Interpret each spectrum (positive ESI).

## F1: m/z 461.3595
149.0224 999 C8H5O3+
Result: Best ion formula, uncertain: C29H49O4+. Class: Benzene and substituted derivatives. RT 55.0 min.
Chance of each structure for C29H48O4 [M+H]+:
- 13% 1-O-decyl 2-O-undecyl benzene-1,2-dicarboxylate, CCCCCCCCCCCOC(=O)c1ccccc1C(=O)OCCCCCCCCCC
- 6% 1-O-decyl 2-O-(9-methyldecyl) benzene-1,2-dicarboxylate, CCCCCCCCCCOC(=O)c1ccccc1C(=O)OCCCCCCCCC(C)C
- 4% CCCCCCCCCCCCCCOC(=O)c1ccccc1C(=O)OC(C)CCC(C)C
- 4% 2-O-(8-methylnonyl) 1-O-undecyl benzene-1,2-dicarboxylate, CCCCCCCCCCCOC(=O)c1ccccc1C(=O)OCCCCCCCC(C)C
- 73% not listed

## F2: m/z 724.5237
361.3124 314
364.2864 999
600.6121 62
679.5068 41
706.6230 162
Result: The ion is C41H75NO7P+. Class: Glycerophospholipids. A better scan would help confirm this. RT 55.3 min.

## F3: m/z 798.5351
93.0695 47 C7H9+
95.0851 70 C7H11+
97.0643 51 C6H9O+
109.1006 51 C8H13+
120.9655 484
121.1005 64 C9H13+
135.1160 50 C10H15+
145.9969 122 C2H6NNaO3P+
164.0073 637 C2H8NNaO4P+
176.9913 64 C3H7NaO5P+
184.0721 777
307.2979 277 C21H39O+
414.2722 50 C20H42NNaO4P+
427.2563 56 C21H41NaO5P+
445.2661 83 C21H43NaO6P+
487.2189 402 C25H37NaO6P+
635.5354 103
657.5172 999
675.5278 129
755.4941 872 C43H73NaO7P+
798.5288 112 C45H78NNaO7P+ (precursor)
Result: The ion is C45H78NNaO7P+. Class: Glycerophospholipids. RT 55.4 min.

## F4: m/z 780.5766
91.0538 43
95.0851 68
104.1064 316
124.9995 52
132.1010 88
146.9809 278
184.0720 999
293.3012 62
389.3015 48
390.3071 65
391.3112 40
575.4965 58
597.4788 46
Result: Low-mass fragments fit 104.1064 C5H14NO+, 95.0851 C7H11+. Possible markers: 104.1064 (choline). RT 55.6 min.

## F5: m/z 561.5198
91.0537 93 C7H7+
93.0695 547 C7H9+
95.0851 999 C7H11+
97.0643 367 C6H9O+
97.1008 463 C7H13+
105.0692 96 C8H9+
107.0850 393 C8H11+
109.1007 553 C8H13+
111.1164 191 C8H15+
121.1006 593 C9H13+
123.1161 292 C9H15+
130.1312 42
133.1013 67 C10H13+
135.1161 468 C10H15+
137.0971 58
137.1322 82 C10H17+
149.1318 165 C11H17+
187.1460 44
205.1925 59
207.1000 112
235.8947 56
268.2592 50
273.7808 44
279.2664 877 C19H35O+
299.2723 47 C22H35+
386.1925 46
489.8109 54
561.5219 186 C37H69O3+ (precursor)
Result: Likely formula C37H68O3 ([M+H]+, ion C37H69O3+). RT 56.0 min.

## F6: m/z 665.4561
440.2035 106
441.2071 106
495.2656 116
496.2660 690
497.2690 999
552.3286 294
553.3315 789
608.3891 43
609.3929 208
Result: Best ion formula, uncertain: C42H64O4P+. The selected precursor is its M+2 isotope peak. RT 56.0 min.

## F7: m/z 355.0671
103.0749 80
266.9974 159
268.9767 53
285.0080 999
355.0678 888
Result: Reads as siloxane background ion. RT 56.1 min.

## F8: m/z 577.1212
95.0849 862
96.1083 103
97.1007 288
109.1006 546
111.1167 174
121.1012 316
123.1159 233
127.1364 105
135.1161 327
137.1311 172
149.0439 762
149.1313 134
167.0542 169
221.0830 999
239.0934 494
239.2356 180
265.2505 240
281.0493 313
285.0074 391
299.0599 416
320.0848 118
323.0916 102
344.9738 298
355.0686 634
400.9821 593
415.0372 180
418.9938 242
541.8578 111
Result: Low-mass fragments fit 149.1313 C11H17+, 149.0439 C5H9O5+, 137.1311 C10H17+, 135.1161 C10H15+, 123.1159 C9H15+, 121.1012 C9H13+, 111.1167 C8H15+, 109.1006 C8H13+, 97.1007 C7H13+, 95.0849 C7H11+. RT 56.1 min.

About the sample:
Species: Mus musculus
Mass spectrometer: LTQ Orbitrap Velos Pro
Preparation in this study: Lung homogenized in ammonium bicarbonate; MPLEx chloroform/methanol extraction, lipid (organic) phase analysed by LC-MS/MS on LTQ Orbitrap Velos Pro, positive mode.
Sample metadata: time: 1 days; method: lipidomics LC-MS/MS positive mode, LTQ Orbitrap Velos Pro; material: lung
Project: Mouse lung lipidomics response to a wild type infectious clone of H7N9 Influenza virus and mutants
